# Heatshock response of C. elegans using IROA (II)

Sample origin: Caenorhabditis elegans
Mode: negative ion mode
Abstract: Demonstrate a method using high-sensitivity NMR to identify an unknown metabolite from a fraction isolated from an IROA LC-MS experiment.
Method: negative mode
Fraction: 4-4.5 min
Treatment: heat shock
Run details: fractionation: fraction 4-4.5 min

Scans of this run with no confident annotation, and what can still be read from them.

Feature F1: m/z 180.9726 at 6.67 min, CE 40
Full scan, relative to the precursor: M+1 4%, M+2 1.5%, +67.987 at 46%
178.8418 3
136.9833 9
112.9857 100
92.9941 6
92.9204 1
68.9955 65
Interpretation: Likely inorganic or metal-containing ion.

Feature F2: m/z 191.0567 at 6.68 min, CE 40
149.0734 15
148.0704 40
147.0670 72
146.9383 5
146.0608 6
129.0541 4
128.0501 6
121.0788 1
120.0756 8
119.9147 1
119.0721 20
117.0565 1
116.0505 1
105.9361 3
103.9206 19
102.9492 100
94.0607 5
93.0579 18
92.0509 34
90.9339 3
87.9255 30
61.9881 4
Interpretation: Neutral losses: CO2 to 147.0670. The spectrum may be mixed.

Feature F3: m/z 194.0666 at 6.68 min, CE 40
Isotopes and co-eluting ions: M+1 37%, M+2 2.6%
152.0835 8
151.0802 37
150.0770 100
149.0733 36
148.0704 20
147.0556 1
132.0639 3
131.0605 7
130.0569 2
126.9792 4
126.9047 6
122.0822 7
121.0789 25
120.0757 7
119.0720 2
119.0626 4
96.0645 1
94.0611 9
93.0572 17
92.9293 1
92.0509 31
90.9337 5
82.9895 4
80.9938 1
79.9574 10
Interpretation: Neutral losses: CO2 to 150.0770.

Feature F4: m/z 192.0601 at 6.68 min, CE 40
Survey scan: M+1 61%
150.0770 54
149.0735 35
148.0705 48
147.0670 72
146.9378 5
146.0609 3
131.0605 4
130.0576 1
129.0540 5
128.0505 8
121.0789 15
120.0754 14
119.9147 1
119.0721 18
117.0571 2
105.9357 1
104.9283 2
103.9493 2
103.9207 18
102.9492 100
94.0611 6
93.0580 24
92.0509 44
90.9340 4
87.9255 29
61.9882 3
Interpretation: Neutral losses: CO2 to 148.0705.

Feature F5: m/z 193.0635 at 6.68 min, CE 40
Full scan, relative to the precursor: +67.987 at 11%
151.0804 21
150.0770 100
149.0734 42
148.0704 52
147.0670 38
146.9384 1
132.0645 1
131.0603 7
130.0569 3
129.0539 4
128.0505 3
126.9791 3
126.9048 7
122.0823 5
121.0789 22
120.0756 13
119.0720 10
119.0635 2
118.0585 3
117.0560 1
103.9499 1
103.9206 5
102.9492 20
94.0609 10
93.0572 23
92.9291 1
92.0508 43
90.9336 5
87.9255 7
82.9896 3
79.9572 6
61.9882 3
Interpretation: Neutral losses: CO2 to 149.0734.

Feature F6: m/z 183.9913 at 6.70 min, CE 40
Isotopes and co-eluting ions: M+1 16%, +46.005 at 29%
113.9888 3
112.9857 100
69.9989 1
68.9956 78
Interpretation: [M-H]- of C3H2F6O2, probably 1,1,1,3,3,3-hexafluoropropane-2,2-diol, OC(O)(C(F)(F)F)C(F)(F)F. The selected precursor is its M+1 isotope peak.

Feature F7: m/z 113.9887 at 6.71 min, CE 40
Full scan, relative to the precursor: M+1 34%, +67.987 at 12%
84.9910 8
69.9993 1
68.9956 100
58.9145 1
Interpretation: [M-H]- of C2HF3O2, probably Trifluoroacetic acid, O=C(O)C(F)(F)F. The selected precursor is its M+1 isotope peak.

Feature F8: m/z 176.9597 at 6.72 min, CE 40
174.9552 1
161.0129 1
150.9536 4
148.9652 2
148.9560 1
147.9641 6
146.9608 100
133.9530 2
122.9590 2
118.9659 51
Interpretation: Likely inorganic or metal-containing ion. The spectrum may be mixed.

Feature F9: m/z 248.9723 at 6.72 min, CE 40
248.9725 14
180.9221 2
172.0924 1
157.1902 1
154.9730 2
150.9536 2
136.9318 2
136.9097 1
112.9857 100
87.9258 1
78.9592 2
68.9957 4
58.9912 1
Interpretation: Likely inorganic or metal-containing ion. A better scan would help confirm this. The spectrum may be mixed.

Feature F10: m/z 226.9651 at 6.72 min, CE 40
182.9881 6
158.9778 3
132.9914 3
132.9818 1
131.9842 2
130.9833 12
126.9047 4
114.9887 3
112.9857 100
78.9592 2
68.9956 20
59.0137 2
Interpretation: Likely inorganic or metal-containing ion. The spectrum may be mixed.

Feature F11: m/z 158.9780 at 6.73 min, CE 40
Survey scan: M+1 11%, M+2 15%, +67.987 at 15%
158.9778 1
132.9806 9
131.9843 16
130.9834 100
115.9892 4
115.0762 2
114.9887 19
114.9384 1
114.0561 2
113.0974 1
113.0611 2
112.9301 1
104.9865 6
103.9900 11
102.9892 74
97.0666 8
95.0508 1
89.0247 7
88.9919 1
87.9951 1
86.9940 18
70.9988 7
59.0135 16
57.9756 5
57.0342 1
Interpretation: Neutral losses: CO to 130.9834, CO2 to 114.9887.

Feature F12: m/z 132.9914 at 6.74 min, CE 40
112.9857 37 C2F3O2- (HF lost)
107.0368 13
68.9955 100 CF3- (CHFO2 lost)
Interpretation: Ion formula probably C2HF4O2-. The spectrum may be mixed.
Candidates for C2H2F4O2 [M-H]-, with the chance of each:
1,2,2,2-tetrafluoroethane-1,1-diol, OC(O)(F)C(F)(F)F, p=15%
1,1,2,2-tetrafluoro-1-hydroperoxyethane, OOC(F)(F)C(F)F, p=5%
1,1,1,2-tetrafluoro-2-hydroperoxyethane, OOC(F)C(F)(F)F, p=4%
1,1,2,2-tetrafluoroethane-1,2-diol, OC(F)(F)C(O)(F)F (in silico), p=3%
not listed, p=73%

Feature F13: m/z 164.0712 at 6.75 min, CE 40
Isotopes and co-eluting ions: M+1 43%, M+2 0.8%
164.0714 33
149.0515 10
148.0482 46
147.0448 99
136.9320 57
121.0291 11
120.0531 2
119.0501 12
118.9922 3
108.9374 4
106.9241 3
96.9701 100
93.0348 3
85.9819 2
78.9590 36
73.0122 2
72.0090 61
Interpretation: Neutral losses: NH3 to 147.0448, CH3NO to 119.0501.

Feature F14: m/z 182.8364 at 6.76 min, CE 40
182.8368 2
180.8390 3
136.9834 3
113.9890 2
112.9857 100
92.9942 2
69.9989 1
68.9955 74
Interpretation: Likely inorganic or metal-containing ion. The spectrum may be mixed.

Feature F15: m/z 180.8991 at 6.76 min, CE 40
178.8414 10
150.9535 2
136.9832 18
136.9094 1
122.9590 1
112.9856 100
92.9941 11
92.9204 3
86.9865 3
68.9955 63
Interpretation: Likely inorganic or metal-containing ion. The spectrum may be mixed.

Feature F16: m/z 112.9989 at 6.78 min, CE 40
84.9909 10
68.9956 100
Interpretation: C3HN2O3-; most likely C3H2N2O3 as [M-H]-. No structure assigned. Some main peaks are unassigned, so the spectrum may be mixed. The spectrum may be mixed.
